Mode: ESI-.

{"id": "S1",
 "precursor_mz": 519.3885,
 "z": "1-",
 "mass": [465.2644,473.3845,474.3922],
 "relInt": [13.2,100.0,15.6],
 "label": ["","C27H53O6- (loss of CH2O2)",""]}
Ion formula probably C28H55O8-. Elutes at 9.2 min.

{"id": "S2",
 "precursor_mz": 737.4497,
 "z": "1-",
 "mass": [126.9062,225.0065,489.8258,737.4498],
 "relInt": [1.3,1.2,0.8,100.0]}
Ion formula C37H69O12S-; adduct and structure open. A better scan would help confirm this. Elutes at 9.2 min.

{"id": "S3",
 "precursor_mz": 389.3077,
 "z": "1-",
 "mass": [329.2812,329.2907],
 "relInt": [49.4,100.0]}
Ion formula C25H41O3-; adduct and structure open. A better scan would help confirm this. Some main peaks are unassigned, so the spectrum may be mixed. Elutes at 9.3 min.

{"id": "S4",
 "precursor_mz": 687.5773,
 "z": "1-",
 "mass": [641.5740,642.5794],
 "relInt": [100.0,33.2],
 "label": ["C39H77O6- (loss of CH2O2)",""]}
Ion formula probably C40H79O8-. A better scan would help confirm this. Elutes at 9.3 min.

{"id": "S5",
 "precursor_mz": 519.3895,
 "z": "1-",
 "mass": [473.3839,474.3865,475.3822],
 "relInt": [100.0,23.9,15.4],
 "label": ["C27H53O6- (loss of CH2O2)","",""]}
Ion formula probably C28H55O8-. Elutes at 9.3 min.

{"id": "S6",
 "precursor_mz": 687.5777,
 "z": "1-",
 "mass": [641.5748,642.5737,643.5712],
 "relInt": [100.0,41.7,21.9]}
Reads as inorganic or metal-containing ion. Elutes at 9.3 min.

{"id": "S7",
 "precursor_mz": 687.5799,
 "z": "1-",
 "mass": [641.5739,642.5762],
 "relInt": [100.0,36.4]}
Reads as inorganic or metal-containing ion. Elutes at 9.4 min.

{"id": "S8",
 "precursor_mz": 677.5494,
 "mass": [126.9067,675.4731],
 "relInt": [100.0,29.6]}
Reads as inorganic or metal-containing ion. A better scan would help confirm this. Elutes at 9.4 min.

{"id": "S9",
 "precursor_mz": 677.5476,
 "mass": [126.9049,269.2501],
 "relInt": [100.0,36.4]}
Reads as inorganic or metal-containing ion. A better scan would help confirm this. Elutes at 9.4 min.

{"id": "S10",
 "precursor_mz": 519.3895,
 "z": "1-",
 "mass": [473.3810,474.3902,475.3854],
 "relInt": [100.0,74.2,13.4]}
Ion formula C28H55O8-; adduct and structure open. A better scan would help confirm this. Elutes at 9.5 min.

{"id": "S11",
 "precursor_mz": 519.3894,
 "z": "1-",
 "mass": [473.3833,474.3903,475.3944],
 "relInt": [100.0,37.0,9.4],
 "label": ["C27H53O6- (loss of CH2O2)","",""]}
Ion formula probably C28H55O8-. Elutes at 9.5 min.

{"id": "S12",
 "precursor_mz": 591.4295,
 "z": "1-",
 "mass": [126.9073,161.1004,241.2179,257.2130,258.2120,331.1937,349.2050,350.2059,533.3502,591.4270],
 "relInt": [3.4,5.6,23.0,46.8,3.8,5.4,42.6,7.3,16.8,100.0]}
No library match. Tentative formulas, best first: C34H60N2O4P- (score 0.14, explains 79%); C32H63O7S- (score 0.08, explains 81%). Elutes at 9.6 min.

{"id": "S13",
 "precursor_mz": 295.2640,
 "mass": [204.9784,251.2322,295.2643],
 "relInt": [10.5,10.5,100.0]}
Ion formula C19H35O2-; adduct and structure open. A better scan would help confirm this. Elutes at 9.6 min.

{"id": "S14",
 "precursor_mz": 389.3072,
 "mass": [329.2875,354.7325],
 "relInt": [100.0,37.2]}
Ion formula C25H41O3-; adduct and structure open. A better scan would help confirm this. Elutes at 9.6 min.

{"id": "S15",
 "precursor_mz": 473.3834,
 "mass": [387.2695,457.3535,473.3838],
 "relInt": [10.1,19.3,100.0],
 "label": ["","C26H49O6- (loss of CH4)","precursor"]}
Ion formula probably C27H53O6-. Another ion of the same compound would help confirm this. Elutes at 9.6 min.

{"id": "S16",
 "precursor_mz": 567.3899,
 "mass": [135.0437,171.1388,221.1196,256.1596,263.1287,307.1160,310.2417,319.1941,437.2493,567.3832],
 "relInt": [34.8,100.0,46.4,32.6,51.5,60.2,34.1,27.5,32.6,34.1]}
Ion formula probably C32H55O8-. A better scan would help confirm this. Elutes at 9.7 min.

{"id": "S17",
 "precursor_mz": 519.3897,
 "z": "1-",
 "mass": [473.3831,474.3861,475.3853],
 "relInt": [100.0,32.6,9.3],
 "label": ["C27H53O6- (loss of CH2O2)","",""]}
Ion formula probably C28H55O8-. Elutes at 9.7 min.

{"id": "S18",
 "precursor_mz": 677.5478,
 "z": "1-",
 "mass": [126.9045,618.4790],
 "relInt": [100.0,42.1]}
Reads as inorganic or metal-containing ion. A better scan would help confirm this. Elutes at 9.7 min.

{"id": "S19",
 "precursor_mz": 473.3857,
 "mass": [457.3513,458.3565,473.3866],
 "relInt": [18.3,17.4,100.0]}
Ion formula probably C27H53O6-. Another ion of the same compound would help confirm this. Elutes at 9.8 min.

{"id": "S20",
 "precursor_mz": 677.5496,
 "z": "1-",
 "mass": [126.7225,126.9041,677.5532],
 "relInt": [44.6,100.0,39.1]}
Reads as inorganic or metal-containing ion. A better scan would help confirm this. Elutes at 9.8 min.

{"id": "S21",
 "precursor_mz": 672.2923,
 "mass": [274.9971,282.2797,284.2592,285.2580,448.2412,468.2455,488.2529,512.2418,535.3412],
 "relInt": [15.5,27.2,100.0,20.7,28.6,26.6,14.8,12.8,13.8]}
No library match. Tentative formulas, best first: C35H47NO10P- (score 0.10, explains 100%). Elutes at 9.8 min.

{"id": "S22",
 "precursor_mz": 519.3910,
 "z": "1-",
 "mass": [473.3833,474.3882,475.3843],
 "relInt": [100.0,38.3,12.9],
 "label": ["C27H53O6- (loss of CH2O2)","",""]}
Ion formula probably C28H55O8-. Elutes at 9.8 min.

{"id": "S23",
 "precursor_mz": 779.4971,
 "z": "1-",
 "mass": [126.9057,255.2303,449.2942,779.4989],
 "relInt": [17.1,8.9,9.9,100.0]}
Ion formula probably C40H75O12S-. A better scan would help confirm this. Elutes at 9.8 min.

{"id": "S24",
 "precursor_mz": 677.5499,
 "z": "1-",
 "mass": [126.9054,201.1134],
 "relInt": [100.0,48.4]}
Reads as inorganic or metal-containing ion. A better scan would help confirm this. Elutes at 9.8 min.

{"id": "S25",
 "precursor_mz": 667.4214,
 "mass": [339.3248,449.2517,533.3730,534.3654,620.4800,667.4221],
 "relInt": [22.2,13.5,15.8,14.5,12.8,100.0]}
Ion formula probably C40H59O8-. A better scan would help confirm this. Elutes at 9.8 min.

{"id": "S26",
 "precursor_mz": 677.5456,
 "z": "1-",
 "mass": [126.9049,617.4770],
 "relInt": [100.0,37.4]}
Reads as inorganic or metal-containing ion. A better scan would help confirm this. Elutes at 9.9 min.

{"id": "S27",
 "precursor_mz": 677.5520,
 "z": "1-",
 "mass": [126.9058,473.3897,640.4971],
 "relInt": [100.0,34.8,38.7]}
Reads as inorganic or metal-containing ion. A better scan would help confirm this. Elutes at 9.9 min.

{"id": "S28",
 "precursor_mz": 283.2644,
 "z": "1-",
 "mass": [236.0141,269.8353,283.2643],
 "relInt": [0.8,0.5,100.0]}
Ion formula C18H35O2-; adduct and structure open. A better scan would help confirm this. Elutes at 9.9 min.

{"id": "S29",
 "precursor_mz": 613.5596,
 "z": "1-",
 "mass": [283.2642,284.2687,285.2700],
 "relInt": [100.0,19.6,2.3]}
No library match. Tentative formulas, best first: C41H73O3- (score 0.13, explains 54%). Elutes at 9.9 min.

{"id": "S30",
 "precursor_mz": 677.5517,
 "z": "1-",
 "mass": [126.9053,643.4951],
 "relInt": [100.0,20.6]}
Reads as inorganic or metal-containing ion. A better scan would help confirm this. Elutes at 9.9 min.

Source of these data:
Organism or sample type: Asparagopsis taxiformis
Instrument: Bruker timsTOF
Time: Fall
Material: gametophyte thalli
Sampling year: 2021
Sample: chromatography: Reversed phase; Phenomenex Kinetex C18 (50 x 2.1mm,1.7um); site: Shikmona
Project: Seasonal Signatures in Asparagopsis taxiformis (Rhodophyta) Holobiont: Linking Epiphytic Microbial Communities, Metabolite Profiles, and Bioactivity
